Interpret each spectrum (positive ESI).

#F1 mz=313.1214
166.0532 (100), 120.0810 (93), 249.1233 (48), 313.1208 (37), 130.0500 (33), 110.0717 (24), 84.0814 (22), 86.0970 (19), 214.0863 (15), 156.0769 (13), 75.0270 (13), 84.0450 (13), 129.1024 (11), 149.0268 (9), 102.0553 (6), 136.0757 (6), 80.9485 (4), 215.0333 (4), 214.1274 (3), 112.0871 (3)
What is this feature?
Tentatively CS(=O)CCC(NC(=O)C(N)Cc1ccccc1)C(=O)O or a related isomer (C14H20N2O4S, [M+H]+). Likely class: Carboxylic acids and derivatives. Retention time: 76 s.
Candidates for C14H20N2O4S [M+H]+, with the chance of each: CS(=O)CCC(NC(=O)C(N)Cc1ccccc1)C(=O)O 0.66 | not listed 0.34
Fragment ions: 313.1208 C14H21N2O4S+ precursor | 249.1233 C13H17N2O3+ (loss of CH4OS) | 214.0863 C13H12NO2+ (loss of CH9NO2S) | 166.0532 C5H12NO3S+ (loss of C9H9NO) | 149.0268 C5H9O3S+ (loss of C9H12N2O) | 136.0757 C8H10NO+ (loss of C6H11NO3S) | 130.0500 C5H8NO3+ (loss of C9H13NOS) | 129.1024 C6H13N2O+ (loss of C8H8O3S) | 120.0810 C8H10N+ (loss of C6H11NO4S) | 102.0553 C4H8NO2+ | 86.0970 C5H12N+ | 84.0814 C5H10N+ | 84.0450 C4H6NO+ | 75.0270 C3H7S+

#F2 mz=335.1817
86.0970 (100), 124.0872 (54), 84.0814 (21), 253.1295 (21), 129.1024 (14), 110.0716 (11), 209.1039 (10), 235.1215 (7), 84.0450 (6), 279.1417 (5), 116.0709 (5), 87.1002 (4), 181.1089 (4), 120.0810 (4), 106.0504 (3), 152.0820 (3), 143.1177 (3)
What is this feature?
Low-mass fragments fit 129.1024 C6H13N2O+, 124.0872 C6H10N3+, 110.0716 C5H8N3+, 86.0970 C5H12N+, 84.0814 C5H10N+, 84.0450 C4H6NO+. Often a marker: 86.0970 (leucine or isoleucine immonium), 84.0814 (lysine or pipecolate immonium); isomers are possible. Retention time: 92 s.

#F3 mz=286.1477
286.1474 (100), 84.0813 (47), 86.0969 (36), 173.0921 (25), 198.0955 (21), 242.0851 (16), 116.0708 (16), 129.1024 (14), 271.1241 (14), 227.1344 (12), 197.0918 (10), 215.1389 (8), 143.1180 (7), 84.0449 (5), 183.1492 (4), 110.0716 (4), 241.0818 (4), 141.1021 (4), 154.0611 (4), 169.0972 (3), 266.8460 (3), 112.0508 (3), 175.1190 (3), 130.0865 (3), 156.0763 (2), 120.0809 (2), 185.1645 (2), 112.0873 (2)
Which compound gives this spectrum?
[M+H]+ of C13H20N2O5, probably Palythene, CC=CNC1=C(OC)C(=NCC(=O)O)CC(O)(CO)C1. Likely class: Carboxylic acids and derivatives. The selected precursor is its M+1 isotope peak. Retention time: 91 s.

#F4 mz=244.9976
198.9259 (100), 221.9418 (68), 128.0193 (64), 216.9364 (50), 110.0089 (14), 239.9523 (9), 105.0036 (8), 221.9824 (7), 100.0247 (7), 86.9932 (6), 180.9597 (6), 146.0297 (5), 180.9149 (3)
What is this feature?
Reads as inorganic or metal-containing ion. Retention time: 34 s.

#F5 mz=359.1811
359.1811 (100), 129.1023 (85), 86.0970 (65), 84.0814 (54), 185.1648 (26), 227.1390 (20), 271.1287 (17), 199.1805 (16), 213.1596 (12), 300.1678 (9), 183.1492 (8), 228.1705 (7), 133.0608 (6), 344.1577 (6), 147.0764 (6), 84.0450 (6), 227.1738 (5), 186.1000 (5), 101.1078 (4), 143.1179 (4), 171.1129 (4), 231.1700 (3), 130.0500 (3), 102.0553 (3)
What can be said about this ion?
Tentative composition C16H27N2O7+. A better scan would help confirm this. Retention time: 109 s.
Fragment ions: 359.1811 C16H27N2O7+ precursor | 300.1678 C14H24N2O5+• | 271.1287 C12H19N2O5+ (loss of C4H8O2) | 227.1390 C11H19N2O3+ (loss of C5H8O4) | 213.1596 C11H21N2O2+ (loss of C5H6O5) | 199.1805 C11H23N2O+ (loss of C5H4O6) | 185.1648 C10H21N2O+ (loss of C6H6O6) | 183.1492 C10H19N2O+ (loss of C6H8O6) | 171.1129 C8H15N2O2+ (loss of C8H12O5) | 147.0764 C5H11N2O3+ | 143.1179 C7H15N2O+ | 133.0608 C4H9N2O3+ | 129.1023 C6H13N2O+ | 101.1078 C5H13N2+ | 86.0970 C5H12N+ | 84.0814 C5H10N+ | 84.0450 C4H6NO+

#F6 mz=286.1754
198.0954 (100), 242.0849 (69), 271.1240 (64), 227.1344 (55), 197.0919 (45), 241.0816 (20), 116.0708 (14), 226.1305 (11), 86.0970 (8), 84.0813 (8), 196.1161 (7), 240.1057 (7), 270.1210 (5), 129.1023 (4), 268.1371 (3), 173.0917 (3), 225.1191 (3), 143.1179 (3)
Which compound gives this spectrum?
Tentative composition C13H24N3O4+. A better scan would help confirm this. Retention time: 79 s.

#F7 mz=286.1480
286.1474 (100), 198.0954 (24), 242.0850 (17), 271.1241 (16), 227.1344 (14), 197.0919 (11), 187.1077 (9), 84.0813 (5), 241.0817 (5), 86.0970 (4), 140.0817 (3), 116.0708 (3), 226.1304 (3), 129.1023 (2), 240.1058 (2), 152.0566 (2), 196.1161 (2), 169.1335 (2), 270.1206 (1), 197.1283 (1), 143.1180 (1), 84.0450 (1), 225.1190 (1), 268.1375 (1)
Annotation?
Ion formula C13H21N2O5+; adduct and structure open. The selected precursor is its M+1 isotope peak. Retention time: 61 s.

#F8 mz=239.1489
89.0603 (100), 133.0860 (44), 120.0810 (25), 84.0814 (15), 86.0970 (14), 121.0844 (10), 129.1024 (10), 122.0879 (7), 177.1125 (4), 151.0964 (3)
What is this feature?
Low-mass fragments fit 133.0860 C6H13O3+, 129.1024 C6H13N2O+, 120.0810 C8H10N+, 89.0603 C4H9O2+, 86.0970 C5H12N+, 84.0814 C5H10N+. Often a marker: 133.0860 (polyethylene glycol unit), 120.0810 (phenylalanine immonium), 89.0603 (polyethylene glycol unit); isomers are possible. Retention time: 107 s.

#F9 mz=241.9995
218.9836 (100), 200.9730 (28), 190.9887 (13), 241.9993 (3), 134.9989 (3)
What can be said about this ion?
Reads as inorganic or metal-containing ion. Retention time: 34 s.

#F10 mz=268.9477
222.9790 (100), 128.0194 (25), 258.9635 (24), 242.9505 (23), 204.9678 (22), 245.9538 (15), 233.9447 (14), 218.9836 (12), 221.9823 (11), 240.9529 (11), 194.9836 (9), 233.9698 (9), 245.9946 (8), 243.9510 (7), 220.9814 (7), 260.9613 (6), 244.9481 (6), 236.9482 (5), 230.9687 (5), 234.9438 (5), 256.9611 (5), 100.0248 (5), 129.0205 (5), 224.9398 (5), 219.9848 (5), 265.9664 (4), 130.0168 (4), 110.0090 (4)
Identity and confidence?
Reads as inorganic or metal-containing ion. Retention time: 33 s.

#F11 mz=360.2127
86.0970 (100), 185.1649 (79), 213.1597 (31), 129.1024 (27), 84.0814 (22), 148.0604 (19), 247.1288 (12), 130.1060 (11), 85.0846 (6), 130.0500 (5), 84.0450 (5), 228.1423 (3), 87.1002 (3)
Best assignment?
Tentatively Ile-Val-Glu, CCC(C)C(N)C(=O)NC(C(=O)NC(CCC(=O)O)C(=O)O)C(C)C or a related isomer (C16H29N3O6, [M+H]+). Likely class: Polypeptides. Retention time: 111 s.
Candidates for C16H29N3O6 [M+H]+, with the chance of each: Leu-Val-Glu, CC(C)CC(N)C(=O)NC(C(=O)NC(CCC(=O)O)C(=O)O)C(C)C 0.18 | Ile-Val-Glu, CCC(C)C(N)C(=O)NC(C(=O)NC(CCC(=O)O)C(=O)O)C(C)C 0.09 | Val-Leu-Glu, CC(C)CC(NC(=O)C(N)C(C)C)C(=O)NC(CCC(=O)O)C(=O)O 0.04 | not listed 0.69
Fragment ions: 247.1288 C10H19N2O5+ (loss of C6H11NO) | 213.1597 C11H21N2O2+ (loss of C5H9NO4) | 185.1649 C10H21N2O+ (loss of C6H9NO5) | 148.0604 C5H10NO4+ | 130.0500 C5H8NO3+ | 129.1024 C6H13N2O+ | 86.0970 C5H12N+ | 84.0814 C5H10N+ | 84.0450 C4H6NO+

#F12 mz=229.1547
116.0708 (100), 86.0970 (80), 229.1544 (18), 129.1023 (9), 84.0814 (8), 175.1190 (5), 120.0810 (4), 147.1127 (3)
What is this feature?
Tentatively H-Ile-Pro-OH, CCC(C)C(N)C(=O)N1CCCC1C(=O)O or a related isomer (C11H20N2O3, [M+H]+). Likely class: Carboxylic acids and derivatives. Retention time: 110 s.
Candidates for C11H20N2O3 [M+H]+, with the chance of each: H-Ile-Pro-OH, CCC(C)C(N)C(=O)N1CCCC1C(=O)O 0.18 | Leucylproline, CC(C)CC(N)C(=O)N1CCCC1C(=O)O 0.14 | not listed 0.68
Fragment ions: 229.1544 C11H21N2O3+ precursor | 129.1023 C6H13N2O+ (loss of C5H8O2) | 120.0810 C8H10N+ (loss of C3H11NO3) | 116.0708 C5H10NO2+ (loss of C6H11NO) | 86.0970 C5H12N+ (loss of C6H9NO3) | 84.0814 C5H10N+ (loss of C6H11NO3)

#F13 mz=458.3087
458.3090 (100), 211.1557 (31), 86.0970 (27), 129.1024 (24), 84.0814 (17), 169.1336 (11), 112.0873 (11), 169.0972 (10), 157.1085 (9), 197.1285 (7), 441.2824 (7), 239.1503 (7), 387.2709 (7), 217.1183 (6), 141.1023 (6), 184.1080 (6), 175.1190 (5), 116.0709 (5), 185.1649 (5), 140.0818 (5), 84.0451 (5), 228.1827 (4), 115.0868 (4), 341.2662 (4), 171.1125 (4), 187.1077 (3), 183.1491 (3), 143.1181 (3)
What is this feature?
Tentative composition C20H40N7O5+. This spectrum alone may not be enough to confirm it. Retention time: 108 s.
Fragment ions: 458.3090 C20H40N7O5+ precursor | 441.2824 C20H37N6O5+ (loss of NH3) | 387.2709 C17H35N6O4+ (loss of C3H5NO) | 341.2662 C16H33N6O2+ (loss of C4H7NO3) | 239.1503 C11H19N4O2+ | 228.1827 C10H22N5O+ | 217.1183 C9H17N2O4+ | 211.1557 C10H19N4O+ | 197.1285 C10H17N2O2+ | 187.1077 C8H15N2O3+ | 185.1649 C10H21N2O+ | 184.1080 C8H14N3O2+ | 183.1491 C10H19N2O+ | 175.1190 C6H15N4O2+ | 171.1125 C8H15N2O2+ | 169.1336 C9H17N2O+ | 169.0972 C8H13N2O2+ | 157.1085 C6H13N4O+ | 143.1181 C7H15N2O+ | 141.1023 C7H13N2O+ | 140.0818 C6H10N3O+ | 129.1024 C6H13N2O+ | 116.0709 C5H10NO2+ | 115.0868 C5H11N2O+ | 112.0873 C5H10N3+ | 86.0970 C5H12N+ | 84.0814 C5H10N+ | 84.0451 C4H6NO+

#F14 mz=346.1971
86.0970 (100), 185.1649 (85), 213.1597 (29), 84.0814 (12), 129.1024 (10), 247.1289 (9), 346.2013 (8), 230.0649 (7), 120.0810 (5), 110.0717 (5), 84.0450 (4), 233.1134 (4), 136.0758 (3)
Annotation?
C15H28N3O6+; most likely C15H27N3O6 as [M+H]+. No structure assigned. Likely class: Polypeptides. Retention time: 116 s.
Candidates for C15H27N3O6 [M+H]+, with the chance of each: Leu-Val-Asp, CC(C)CC(N)C(=O)NC(C(=O)NC(CC(=O)O)C(=O)O)C(C)C 0.30 | Ile-Val-Asp, CCC(C)C(N)C(=O)NC(C(=O)NC(CC(=O)O)C(=O)O)C(C)C 0.10 | not listed 0.60
Fragment ions: 346.2013 C15H28N3O6+ precursor | 247.1289 C10H19N2O5+ (loss of C5H9NO) | 233.1134 C9H17N2O5+ (loss of C6H11NO) | 213.1597 C11H21N2O2+ (loss of C4H7NO4) | 185.1649 C10H21N2O+ (loss of C5H7NO5) | 129.1024 C6H13N2O+ | 120.0810 C8H10N+ | 110.0717 C5H8N3+ | 86.0970 C5H12N+ | 84.0814 C5H10N+ | 84.0450 C4H6NO+

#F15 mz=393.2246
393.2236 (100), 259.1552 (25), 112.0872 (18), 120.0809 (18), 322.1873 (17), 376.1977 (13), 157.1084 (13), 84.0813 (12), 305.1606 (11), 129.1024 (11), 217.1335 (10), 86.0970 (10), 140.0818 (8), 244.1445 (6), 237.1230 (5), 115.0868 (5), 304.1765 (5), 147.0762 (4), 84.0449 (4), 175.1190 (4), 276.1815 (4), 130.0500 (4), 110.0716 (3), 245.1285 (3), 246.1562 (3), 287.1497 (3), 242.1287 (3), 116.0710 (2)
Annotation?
Tentatively CC(NC(=O)C(Cc1ccccc1)NC(=O)C(N)CCCN=C(N)N)C(=O)O or a related isomer (C18H28N6O4, [M+H]+). Retention time: 85 s.
Candidates for C18H28N6O4 [M+H]+, with the chance of each: CC(NC(=O)C(Cc1ccccc1)NC(=O)C(N)CCCN=C(N)N)C(=O)O 0.22 | not listed 0.78
Fragment ions: 393.2236 C18H29N6O4+ precursor | 376.1977 C18H26N5O4+ (loss of NH3) | 322.1873 C15H24N5O3+ (loss of C3H5NO) | 305.1606 C15H21N4O3+ (loss of C3H8N2O) | 304.1765 C15H22N5O2+ (loss of C3H7NO2) | 287.1497 C15H19N4O2+ (loss of C3H10N2O2) | 276.1815 C14H22N5O+ (loss of C4H7NO3) | 259.1552 C14H19N4O+ (loss of C4H10N2O3) | 246.1562 C9H20N5O3+ (loss of C9H9NO) | 245.1285 C14H17N2O2+ (loss of C4H12N4O2) | 244.1445 C14H18N3O+ (loss of C4H11N3O3) | 242.1287 C14H16N3O+ (loss of C4H13N3O3) | 237.1230 C12H17N2O3+ (loss of C6H12N4O) | 217.1335 C13H17N2O+ (loss of C5H12N4O3) | 175.1190 C6H15N4O2+ | 157.1084 C6H13N4O+ | 147.0762 C5H11N2O3+ | 140.0818 C6H10N3O+ | 130.0500 C5H8NO3+ | 129.1024 C6H13N2O+ | 120.0809 C8H10N+ | 116.0710 C5H10NO2+ | 115.0868 C5H11N2O+ | 112.0872 C5H10N3+ | 110.0716 C5H8N3+ | 86.0970 C5H12N+ | 84.0813 C5H10N+ | 84.0449 C4H6NO+

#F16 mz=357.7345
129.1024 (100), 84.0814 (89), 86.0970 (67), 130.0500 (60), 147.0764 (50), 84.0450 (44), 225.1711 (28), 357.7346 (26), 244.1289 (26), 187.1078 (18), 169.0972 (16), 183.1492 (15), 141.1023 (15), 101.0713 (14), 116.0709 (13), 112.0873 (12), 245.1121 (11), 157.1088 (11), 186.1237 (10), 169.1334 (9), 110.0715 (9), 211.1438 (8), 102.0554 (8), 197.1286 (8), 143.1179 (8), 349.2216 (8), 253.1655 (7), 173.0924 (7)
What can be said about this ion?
Low-mass fragments fit 157.1088 C6H13N4O+, 147.0764 C5H11N2O3+, 143.1179 C7H15N2O+, 141.1023 C7H13N2O+, 130.0500 C5H8NO3+, 129.1024 C6H13N2O+, 116.0709 C5H10NO2+, 112.0873 C5H10N3+, 110.0715 C5H8N3+, 102.0554 C4H8NO2+, 101.0713 C4H9N2O+, 86.0970 C5H12N+, 84.0814 C5H10N+, 84.0450 C4H6NO+. Often a marker: 86.0970 (leucine or isoleucine immonium), 84.0814 (lysine or pipecolate immonium), 84.0450 (glutamate or glutamine fragment); isomers are possible. Retention time: 81 s.

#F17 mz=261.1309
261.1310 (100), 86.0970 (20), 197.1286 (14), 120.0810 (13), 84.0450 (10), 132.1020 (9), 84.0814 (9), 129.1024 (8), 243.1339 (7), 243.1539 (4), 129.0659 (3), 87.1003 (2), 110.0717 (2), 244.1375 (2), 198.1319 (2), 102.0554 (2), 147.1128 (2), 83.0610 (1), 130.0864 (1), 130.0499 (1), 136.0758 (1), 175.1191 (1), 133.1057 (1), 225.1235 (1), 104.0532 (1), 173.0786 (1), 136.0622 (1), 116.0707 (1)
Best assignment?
Low-mass fragments fit 136.0758 C8H10NO+, 132.1020 C6H14NO2+, 130.0864 C6H12NO2+, 129.1024 C6H13N2O+, 129.0659 C5H9N2O2+, 120.0810 C8H10N+, 110.0717 C5H8N3+, 102.0554 C4H8NO2+, 86.0970 C5H12N+, 84.0814 C5H10N+, 84.0450 C4H6NO+, 83.0610 C4H7N2+. Often a marker: 120.0810 (phenylalanine immonium), 86.0970 (leucine or isoleucine immonium), 84.0814 (lysine or pipecolate immonium); isomers are possible. Retention time: 96 s.

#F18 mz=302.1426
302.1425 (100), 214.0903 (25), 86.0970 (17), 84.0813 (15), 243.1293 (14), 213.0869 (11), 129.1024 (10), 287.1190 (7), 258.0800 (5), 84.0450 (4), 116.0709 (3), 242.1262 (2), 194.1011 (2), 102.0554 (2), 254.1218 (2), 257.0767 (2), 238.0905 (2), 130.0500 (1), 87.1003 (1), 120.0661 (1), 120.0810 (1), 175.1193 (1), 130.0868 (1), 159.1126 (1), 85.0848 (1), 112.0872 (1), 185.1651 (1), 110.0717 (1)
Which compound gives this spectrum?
C13H21N2O6+; most likely C13H20N2O6 as [M+H]+. No structure assigned. Likely class: Carboxylic acids and derivatives. The selected precursor is its M+1 isotope peak. Retention time: 77 s.

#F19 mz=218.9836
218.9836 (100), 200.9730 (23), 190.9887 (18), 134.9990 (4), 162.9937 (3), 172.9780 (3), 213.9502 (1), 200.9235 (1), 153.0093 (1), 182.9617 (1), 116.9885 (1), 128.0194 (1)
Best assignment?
Reads as inorganic or metal-containing ion. A better scan would help confirm this. Retention time: 34 s.

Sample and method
Species named by the depositors: Lingulodinium
Acquired on: Q Exactive
Study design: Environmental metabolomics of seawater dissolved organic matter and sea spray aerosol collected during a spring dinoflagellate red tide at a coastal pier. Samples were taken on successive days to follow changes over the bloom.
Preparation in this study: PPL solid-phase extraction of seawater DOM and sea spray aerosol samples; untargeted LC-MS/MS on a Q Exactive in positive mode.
This injection: setting: coastal pier, red tide bloom; method: positive mode; material: seawater dissolved organic matter (PPL extracted)
Study: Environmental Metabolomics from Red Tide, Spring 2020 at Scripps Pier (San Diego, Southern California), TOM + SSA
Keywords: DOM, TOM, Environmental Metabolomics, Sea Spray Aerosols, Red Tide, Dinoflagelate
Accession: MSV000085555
